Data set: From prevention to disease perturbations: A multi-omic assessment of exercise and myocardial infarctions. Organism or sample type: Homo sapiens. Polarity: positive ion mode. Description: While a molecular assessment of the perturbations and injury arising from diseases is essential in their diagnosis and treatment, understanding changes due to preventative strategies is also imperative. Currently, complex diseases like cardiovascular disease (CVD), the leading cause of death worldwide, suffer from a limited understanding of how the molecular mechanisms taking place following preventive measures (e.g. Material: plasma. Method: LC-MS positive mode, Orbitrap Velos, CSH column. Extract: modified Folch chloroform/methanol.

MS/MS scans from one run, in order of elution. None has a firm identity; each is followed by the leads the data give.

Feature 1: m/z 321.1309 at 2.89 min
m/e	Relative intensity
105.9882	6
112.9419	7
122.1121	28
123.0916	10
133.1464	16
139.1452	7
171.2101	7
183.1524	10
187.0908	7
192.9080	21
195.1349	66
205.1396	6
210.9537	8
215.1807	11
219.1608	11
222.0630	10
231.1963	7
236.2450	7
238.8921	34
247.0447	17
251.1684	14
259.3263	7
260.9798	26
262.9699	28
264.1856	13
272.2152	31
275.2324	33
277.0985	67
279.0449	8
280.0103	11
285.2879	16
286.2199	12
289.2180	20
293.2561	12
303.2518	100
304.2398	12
Fragments with one fitting formula: 123.0916 C7H11N2+. No confident formula. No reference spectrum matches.

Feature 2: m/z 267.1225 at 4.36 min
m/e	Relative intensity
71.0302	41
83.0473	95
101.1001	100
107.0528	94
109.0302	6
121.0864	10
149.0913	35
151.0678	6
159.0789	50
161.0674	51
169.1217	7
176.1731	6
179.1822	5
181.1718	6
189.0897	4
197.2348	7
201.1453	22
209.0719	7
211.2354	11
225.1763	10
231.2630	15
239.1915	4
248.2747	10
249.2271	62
Fragments with one fitting formula: 149.0913 C5H13N2O3+, 121.0864 C5H13O3+. No confident formula. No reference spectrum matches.

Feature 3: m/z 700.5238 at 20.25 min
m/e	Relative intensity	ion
337.3086	30	C22H41O2+
364.2509	100
682.5543	13
Tentatively the lipid PE 34:1 (C39H76NO8P, [M+H-H2O]+).

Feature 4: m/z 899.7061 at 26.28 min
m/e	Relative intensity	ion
597.4871	8
599.5265	7	C36H71O6+
617.6053	4
619.5244	100	C37H72NaO5+
620.4466	6
621.4764	68
622.3813	5
881.7639	7
Tentative composition C57H96NaO6+.
